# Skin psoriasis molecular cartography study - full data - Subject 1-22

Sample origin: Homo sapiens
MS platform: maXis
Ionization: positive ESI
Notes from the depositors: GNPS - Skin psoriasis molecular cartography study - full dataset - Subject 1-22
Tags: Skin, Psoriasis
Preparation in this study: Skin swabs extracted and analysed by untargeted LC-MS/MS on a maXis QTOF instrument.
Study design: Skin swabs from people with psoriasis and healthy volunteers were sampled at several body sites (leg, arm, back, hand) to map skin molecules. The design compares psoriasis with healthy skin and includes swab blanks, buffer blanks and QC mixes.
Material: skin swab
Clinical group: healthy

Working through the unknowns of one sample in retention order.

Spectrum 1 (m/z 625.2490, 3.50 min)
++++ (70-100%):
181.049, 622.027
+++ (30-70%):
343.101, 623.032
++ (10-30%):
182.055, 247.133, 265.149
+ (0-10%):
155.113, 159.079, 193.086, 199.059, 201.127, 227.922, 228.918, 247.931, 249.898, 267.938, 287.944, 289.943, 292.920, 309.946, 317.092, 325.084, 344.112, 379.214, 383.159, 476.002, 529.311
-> Ion formula probably C30H41O14+.

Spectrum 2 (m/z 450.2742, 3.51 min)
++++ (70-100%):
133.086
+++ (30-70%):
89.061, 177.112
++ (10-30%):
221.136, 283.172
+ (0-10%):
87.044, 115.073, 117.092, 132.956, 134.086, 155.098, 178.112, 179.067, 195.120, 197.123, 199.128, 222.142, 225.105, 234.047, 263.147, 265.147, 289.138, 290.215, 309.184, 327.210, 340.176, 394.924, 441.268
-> Fragments with one fitting formula: 117.092 C6H13O2+, 87.044 C4H7O2+. No confident formula. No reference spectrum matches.

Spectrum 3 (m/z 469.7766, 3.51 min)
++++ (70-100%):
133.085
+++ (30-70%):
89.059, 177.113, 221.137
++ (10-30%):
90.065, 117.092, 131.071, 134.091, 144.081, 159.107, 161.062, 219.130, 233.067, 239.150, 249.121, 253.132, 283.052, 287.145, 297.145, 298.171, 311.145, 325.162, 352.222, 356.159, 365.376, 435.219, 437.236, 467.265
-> Fragments with one fitting formula: 144.081 C10H10N+, 131.071 C6H11O3+, 89.059 C4H9O2+. Commonly read as 89.059 (polyethylene glycol unit), though other structures fit. No confident formula. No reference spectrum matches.

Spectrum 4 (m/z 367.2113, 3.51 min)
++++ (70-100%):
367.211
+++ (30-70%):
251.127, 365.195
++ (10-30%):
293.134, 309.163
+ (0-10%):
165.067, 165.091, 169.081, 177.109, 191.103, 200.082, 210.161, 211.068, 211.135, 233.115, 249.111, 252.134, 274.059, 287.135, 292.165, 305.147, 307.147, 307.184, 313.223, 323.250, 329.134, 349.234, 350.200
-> Ion formula probably C18H32NaO6+. A better scan would help confirm this.

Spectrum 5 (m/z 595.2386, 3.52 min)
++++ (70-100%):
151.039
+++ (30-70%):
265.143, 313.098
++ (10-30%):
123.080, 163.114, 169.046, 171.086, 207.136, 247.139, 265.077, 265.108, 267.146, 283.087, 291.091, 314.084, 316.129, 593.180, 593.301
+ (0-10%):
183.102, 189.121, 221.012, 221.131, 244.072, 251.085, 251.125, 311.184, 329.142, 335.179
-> Ion formula probably C29H39O13+. (p = 0.79).
Ranked candidates for C29H38O13 [M+H]+: 0.21 COc1cc(C(=O)OCC2OC(OC3CC4(C)COC(C)(C3)C4(O)C=CC(C)=CC(=O)O)C(O)C(O)C2O)ccc1O; 0.79 other
Assigned peaks: 123.080: C8H11O+; 151.039: C8H7O3+; 183.102: C10H15O3+; 221.012: C3H9O11+; 221.131: C17H17+; 251.085: C20H11+; 265.108: C14H17O5+; 265.143: C15H21O4+; 291.091: C8H19O11+; 311.184: C17H27O5+; 316.129: C18H20O5+•; 329.142: C12H25O10+; 335.179: C26H23+

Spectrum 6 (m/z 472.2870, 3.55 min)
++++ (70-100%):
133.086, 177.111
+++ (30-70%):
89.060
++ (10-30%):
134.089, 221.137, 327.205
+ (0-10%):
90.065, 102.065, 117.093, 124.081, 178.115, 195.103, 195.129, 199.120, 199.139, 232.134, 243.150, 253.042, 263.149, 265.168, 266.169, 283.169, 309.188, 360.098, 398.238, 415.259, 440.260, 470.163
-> Fragments with one fitting formula: 133.086 C6H13O3+, 89.060 C4H9O2+. Commonly read as 133.086 (polyethylene glycol unit), 89.060 (polyethylene glycol unit), though other structures fit. No confident formula. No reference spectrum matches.

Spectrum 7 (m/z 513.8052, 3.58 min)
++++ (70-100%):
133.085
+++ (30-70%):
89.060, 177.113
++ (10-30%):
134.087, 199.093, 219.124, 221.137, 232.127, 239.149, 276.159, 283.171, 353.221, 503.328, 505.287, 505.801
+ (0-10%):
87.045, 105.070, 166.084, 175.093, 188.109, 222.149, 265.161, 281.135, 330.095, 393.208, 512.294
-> Fragments with one fitting formula: 105.070 C8H9+, 89.060 C4H9O2+, 87.045 C4H7O2+. Commonly read as 89.060 (polyethylene glycol unit), though other structures fit. No confident formula. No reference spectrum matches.

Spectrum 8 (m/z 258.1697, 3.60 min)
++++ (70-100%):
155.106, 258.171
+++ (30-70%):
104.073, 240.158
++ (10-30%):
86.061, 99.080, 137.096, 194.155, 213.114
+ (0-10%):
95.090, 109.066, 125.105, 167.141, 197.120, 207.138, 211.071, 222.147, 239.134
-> Ion C13H24NO4+, likely [M+H]+ of C13H23NO4; structure open. (p = 0.83).
Assigned peaks: 86.061: C4H8NO+; 99.080: C6H11O+; 137.096: C9H13O+; 155.106: C9H15O2+; 222.147: C13H20NO2+ (loss of 2 H2O); 240.158: C13H22NO3+ (loss of H2O); 258.171: C13H24NO4+ (precursor)

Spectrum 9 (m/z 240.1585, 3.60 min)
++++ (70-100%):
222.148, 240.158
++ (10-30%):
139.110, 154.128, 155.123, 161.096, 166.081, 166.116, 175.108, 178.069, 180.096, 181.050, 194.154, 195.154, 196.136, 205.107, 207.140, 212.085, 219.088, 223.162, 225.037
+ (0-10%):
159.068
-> Ion formula probably C13H22NO3+.

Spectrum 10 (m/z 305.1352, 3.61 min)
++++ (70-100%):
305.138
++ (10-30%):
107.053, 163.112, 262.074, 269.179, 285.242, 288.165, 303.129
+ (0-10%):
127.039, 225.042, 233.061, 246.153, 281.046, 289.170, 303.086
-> Ion formula probably C15H22NaO5+. A better scan would help confirm this.

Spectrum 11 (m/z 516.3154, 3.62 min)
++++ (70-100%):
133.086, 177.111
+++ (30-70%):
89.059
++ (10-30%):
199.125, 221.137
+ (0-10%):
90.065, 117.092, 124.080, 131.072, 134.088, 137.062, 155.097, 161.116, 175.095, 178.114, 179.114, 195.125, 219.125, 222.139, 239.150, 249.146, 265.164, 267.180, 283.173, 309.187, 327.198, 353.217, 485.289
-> Ion formula probably C26H46NO9+. A better scan would help confirm this. (p = 0.74).
Assigned peaks: 89.059: C4H9O2+; 133.086: C6H13O3+; 175.095: C8H15O4+; 177.111: C8H17O4+; 221.137: C10H21O5+; 239.150: C10H23O6+; 249.146: C15H21O3+; 265.164: C12H25O6+; 283.173: C12H27O7+; 353.217: C16H33O8+

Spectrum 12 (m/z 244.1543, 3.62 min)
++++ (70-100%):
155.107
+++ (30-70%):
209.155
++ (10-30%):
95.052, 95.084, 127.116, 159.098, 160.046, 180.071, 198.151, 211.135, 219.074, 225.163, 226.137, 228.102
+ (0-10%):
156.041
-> Ion formula probably C12H22NO4+. Much of the strong signal is not assigned to this ion.

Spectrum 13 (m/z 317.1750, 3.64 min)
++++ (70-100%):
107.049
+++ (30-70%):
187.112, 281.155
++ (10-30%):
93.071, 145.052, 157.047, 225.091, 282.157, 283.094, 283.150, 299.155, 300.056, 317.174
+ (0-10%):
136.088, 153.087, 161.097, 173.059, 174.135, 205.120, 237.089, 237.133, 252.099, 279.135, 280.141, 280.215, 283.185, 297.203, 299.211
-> Ion C19H25O4+, likely [M+H]+ of C19H24O4; structure open. (p = 0.82).
Assigned peaks: 93.071: C7H9+; 107.049: C7H7O+; 173.059: C11H9O2+; 187.112: C13H15O+; 281.155: C19H21O2+ (loss of 2 H2O); 317.174: C19H25O4+ (precursor)

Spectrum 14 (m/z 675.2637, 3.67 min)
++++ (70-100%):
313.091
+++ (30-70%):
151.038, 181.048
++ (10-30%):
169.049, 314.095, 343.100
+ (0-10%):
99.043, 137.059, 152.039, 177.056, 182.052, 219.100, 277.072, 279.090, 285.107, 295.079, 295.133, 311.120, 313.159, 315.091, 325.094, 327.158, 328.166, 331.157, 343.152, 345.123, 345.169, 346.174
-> [M+H]+ of C34H42O14; a weak lead is COc1cc(CC(CO)C(CO)Cc2ccc(OC3OC(COC(=O)c4ccc(O)c(OC)c4)C(O)C(O)C3O)c(OC)c2)ccc1O or something close to it. Class: Lignan glycosides. (p = 0.56).
Ranked candidates for C34H42O14 [M+H]+: 0.56 COc1cc(CC(CO)C(CO)Cc2ccc(OC3OC(COC(=O)c4ccc(O)c(OC)c4)C(O)C(O)C3O)c(OC)c2)ccc1O; 0.44 other
Assigned peaks: 137.059: C8H9O2+; 151.038: C8H7O3+; 169.049: C8H9O4+; 181.048: C9H9O4+; 295.079: C14H15O7+; 295.133: C19H19O3+; 313.091: C14H17O8+; 327.158: C20H23O4+; 343.100: C15H19O9+

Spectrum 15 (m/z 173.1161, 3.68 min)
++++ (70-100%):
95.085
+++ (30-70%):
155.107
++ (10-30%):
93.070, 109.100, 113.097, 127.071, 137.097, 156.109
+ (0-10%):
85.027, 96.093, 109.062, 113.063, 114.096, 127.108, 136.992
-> Ion formula probably C9H17O3+. A better scan would help confirm this. (p = 0.71).
Assigned peaks: 93.070: C7H9+ (loss of C2H8O3); 95.085: C7H11+ (loss of C2H6O3); 109.100: C8H13+ (loss of CH2O2 + H2O); 113.097: C7H13O+ (loss of C2H4O2); 137.097: C9H13O+ (loss of 2 H2O); 155.107: C9H15O2+ (loss of H2O)

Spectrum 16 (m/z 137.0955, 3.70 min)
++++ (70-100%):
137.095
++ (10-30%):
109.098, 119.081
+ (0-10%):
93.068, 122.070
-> Ion C9H13O+, likely [M+H]+ of C9H12O; structure open.

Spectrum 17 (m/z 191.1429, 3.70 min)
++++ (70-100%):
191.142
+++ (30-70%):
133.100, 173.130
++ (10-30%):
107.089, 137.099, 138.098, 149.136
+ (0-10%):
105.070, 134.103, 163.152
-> Composition C13H19O+; not identified further. A better scan would help confirm this.

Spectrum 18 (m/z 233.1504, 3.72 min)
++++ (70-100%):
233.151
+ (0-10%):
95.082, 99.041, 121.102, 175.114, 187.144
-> Composition C13H22NaO2+; not identified further. Another ion of the same compound would help confirm this.

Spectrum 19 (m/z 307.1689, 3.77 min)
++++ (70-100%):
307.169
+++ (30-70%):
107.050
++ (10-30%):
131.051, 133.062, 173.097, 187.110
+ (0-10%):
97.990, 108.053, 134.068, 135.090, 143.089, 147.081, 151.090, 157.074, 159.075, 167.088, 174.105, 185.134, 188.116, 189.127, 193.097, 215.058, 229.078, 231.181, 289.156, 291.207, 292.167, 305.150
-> Ion formula probably C21H23O2+.
